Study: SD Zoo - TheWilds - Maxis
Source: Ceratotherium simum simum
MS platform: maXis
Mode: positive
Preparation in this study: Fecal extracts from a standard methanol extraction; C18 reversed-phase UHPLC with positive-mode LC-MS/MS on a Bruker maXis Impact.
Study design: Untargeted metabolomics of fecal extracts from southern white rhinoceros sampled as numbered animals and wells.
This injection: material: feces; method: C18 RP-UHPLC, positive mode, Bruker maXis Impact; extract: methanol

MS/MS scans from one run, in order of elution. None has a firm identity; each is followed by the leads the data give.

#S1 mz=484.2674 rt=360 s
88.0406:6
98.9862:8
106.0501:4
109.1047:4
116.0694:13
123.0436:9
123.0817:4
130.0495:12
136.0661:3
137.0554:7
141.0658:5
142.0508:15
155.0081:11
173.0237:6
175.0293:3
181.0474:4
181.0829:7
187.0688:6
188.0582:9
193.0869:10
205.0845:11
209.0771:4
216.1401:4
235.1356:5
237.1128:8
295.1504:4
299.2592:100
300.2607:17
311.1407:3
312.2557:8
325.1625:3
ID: Assigned ions: 312.2557 C18H34NO3+, 299.2592 C18H35O3+, 193.0869 C11H13O3+, 142.0508 C6H8NO3+. Tentatively the lipid LPS 15:0 (C21H42NO9P, [M+H]+).

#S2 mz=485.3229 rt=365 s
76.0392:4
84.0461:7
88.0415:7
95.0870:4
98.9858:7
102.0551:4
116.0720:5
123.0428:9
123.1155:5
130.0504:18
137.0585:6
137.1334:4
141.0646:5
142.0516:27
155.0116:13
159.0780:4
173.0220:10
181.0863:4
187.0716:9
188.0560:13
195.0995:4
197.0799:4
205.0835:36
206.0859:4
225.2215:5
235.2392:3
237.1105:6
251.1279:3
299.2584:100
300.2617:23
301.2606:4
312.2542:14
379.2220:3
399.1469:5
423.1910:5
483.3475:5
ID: C25H45N2O7+; most likely C25H44N2O7 as [M+H]+. No structure assigned. Class: Carboxylic acids and derivatives. This scan alone may not settle the call.

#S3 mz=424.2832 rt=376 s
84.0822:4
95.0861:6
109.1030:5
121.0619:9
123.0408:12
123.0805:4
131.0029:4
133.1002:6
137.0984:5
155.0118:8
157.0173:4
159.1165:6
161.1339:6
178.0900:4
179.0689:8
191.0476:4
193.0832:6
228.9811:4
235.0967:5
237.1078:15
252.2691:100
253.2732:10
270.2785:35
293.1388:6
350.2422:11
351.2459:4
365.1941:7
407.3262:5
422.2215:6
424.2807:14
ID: Assigned ions: 252.2691 C17H34N+, 161.1339 C12H17+, 155.0118 C3H8O5P+, 109.1030 C8H13+, 95.0861 C7H11+, 84.0822 C5H10N+. Tentative composition C20H43NO6P+.

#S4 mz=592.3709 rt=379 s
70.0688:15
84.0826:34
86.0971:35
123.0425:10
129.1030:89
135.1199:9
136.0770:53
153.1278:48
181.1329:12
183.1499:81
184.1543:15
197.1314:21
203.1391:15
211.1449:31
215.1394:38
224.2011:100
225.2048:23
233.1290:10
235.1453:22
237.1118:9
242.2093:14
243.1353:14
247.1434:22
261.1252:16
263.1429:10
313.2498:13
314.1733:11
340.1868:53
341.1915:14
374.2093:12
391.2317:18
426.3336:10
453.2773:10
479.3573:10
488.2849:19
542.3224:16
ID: Small ions: 86.0971 C5H12N+, 84.0826 C5H10N+.

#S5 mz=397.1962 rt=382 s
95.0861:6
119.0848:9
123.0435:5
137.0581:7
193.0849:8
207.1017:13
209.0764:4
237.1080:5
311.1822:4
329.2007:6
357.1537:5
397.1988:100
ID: Tentative composition C22H30NaO5+. This scan alone may not settle the call.

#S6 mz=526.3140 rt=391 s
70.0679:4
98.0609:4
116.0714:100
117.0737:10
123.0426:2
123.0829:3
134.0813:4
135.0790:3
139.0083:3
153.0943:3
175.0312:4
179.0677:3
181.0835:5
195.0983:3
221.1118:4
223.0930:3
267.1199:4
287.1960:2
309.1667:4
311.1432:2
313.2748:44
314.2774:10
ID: Tentatively the lipid LPS 18:0 (C24H48NO9P, [M+H]+).

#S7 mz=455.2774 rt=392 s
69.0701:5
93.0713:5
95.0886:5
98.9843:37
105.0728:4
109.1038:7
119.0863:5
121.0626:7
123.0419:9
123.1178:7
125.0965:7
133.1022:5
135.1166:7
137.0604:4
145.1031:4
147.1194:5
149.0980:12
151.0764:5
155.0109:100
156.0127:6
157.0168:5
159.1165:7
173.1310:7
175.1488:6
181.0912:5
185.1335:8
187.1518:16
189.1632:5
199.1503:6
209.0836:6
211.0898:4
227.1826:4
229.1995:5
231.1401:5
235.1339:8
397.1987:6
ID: Tentative composition C26H40NaO5+. This scan alone may not settle the call.

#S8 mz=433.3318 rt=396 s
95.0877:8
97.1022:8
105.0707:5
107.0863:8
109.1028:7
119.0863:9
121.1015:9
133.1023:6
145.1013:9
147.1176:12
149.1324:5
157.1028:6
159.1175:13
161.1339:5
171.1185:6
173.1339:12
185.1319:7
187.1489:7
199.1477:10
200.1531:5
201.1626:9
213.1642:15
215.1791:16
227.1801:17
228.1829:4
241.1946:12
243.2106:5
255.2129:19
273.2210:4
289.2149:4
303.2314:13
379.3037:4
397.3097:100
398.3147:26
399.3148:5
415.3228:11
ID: Mass differences fit H2O to 415.3228. Peaks explained: 255.2129 C19H27+, 227.1801 C17H23+, 213.1642 C16H21+, 173.1339 C13H17+, 159.1175 C12H15+, 147.1176 C11H15+. Ion formula C27H45O4+; adduct and structure open.

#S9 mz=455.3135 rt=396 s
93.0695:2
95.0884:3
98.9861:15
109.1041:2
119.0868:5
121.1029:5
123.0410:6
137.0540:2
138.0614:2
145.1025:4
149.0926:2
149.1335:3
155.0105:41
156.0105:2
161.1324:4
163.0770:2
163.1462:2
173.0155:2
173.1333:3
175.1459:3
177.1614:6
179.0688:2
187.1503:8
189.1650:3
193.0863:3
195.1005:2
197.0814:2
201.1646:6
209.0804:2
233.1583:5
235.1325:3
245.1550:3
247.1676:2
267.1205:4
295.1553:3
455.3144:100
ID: Tentative composition C27H44NaO4+. This scan alone may not settle the call.
Structure candidates for C27H44O4 [M+Na]+, most likely first: Calcitetrol, C=C1C(=CC=C2CCCC3(C)C2CCC3C(C)CCC(O)C(C)(C)O)CC(O)CC1O: 0.12; something else: 0.88

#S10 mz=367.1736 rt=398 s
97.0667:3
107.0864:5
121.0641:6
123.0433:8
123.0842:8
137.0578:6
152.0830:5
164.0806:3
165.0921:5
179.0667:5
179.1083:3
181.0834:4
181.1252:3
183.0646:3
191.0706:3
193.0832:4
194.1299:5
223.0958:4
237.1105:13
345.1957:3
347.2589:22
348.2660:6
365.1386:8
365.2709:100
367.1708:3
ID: Tentative composition C17H28NaO7+. This spectrum alone may not be enough to confirm it. Some main peaks are unassigned, so the spectrum may be mixed.

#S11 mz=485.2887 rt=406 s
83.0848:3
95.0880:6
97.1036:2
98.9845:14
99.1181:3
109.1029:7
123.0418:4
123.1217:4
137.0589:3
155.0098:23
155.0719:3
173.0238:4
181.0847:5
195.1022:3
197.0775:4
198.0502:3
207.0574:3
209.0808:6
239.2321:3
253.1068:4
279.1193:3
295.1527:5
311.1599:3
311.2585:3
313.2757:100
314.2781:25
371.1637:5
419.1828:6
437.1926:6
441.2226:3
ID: Probably LPG 16:0, C22H45O9P, as [M+H]+.

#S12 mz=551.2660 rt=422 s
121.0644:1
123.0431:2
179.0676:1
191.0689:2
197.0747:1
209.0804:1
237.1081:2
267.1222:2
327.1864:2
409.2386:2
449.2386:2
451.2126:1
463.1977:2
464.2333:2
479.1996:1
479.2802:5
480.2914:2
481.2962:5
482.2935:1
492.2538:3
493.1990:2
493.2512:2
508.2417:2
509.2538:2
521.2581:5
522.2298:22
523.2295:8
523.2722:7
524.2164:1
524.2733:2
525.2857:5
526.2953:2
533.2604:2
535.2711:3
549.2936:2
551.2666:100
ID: Mass differences fit CO to 523.2722, CH2O to 521.2581. C33H35N4O4+; most likely C33H34N4O4 as [M+H]+. No structure assigned. This scan alone may not settle the call.
Structure candidates for C33H34N4O4 [M+H]+, most likely first: CCCC1=C(C)c2cc3nc(cc4[nH]c(cc5[nH]c6c(c1n2)C(=O)OC(=O)c6c5C)C(CC)C4C)C(C(C)=O)=C3C: 0.12; CCC1=C(C)C2=NC1=CC1=NC3=C(C(=O)OC(=O)C3=C1C)C1=NC(=CC3=NC(=C2)C(CC)=C3C)C(C)C1CCCO (in silico): 0.03; something else: 0.85

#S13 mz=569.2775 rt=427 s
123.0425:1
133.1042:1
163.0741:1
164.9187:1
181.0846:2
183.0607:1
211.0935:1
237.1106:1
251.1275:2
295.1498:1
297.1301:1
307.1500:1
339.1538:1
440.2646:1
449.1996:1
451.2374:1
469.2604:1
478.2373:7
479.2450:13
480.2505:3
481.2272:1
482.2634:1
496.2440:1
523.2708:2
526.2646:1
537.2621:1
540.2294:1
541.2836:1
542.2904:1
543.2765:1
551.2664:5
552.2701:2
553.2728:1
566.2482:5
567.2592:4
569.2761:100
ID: Mass differences fit H2O to 551.2664. Tentative composition C33H37N4O5+. This scan alone may not settle the call.

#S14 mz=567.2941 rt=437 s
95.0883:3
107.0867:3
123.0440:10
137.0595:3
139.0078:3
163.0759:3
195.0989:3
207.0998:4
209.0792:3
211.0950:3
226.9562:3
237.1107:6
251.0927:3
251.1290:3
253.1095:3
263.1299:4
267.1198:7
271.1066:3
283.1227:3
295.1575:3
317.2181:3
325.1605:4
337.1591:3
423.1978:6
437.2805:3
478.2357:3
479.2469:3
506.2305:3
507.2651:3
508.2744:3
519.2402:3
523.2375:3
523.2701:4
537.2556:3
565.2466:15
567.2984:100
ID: Tentative composition C31H44NaO8+.

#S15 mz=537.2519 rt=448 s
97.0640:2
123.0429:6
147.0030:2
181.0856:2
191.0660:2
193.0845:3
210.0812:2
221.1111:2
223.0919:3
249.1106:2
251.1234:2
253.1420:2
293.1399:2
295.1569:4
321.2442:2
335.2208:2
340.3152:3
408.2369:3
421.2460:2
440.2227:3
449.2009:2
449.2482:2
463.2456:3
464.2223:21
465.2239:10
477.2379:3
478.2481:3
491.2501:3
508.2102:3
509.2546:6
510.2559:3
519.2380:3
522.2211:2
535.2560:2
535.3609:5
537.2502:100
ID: Mass differences fit CH2O2 to 491.2501. C32H33N4O4+; most likely C32H32N4O4 as [M+H]+. No structure assigned. This scan alone may not settle the call.
Structure candidates for C32H32N4O4 [M+H]+, most likely first: C=Cc1c(C)c2cc3nc(cc4[nH]c(cc5nc(cc1[nH]2)C(C)=C5CC)c(C)c4C(=O)O)C(CCC(=O)O)=C3C: 0.08; CCC1=C(C)C2=CC3=NC(=CC4=NC(=CC5=NC(=CC1=N2)C(C)=C5)C(C)=C4CCC(=O)O)C(CCC(=O)O)=C3C: 0.04; something else: 0.88

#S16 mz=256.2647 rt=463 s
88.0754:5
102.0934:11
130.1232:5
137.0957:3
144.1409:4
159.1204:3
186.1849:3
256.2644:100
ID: C16H34NO+; most likely C16H33NO as [M+H]+. No structure assigned.
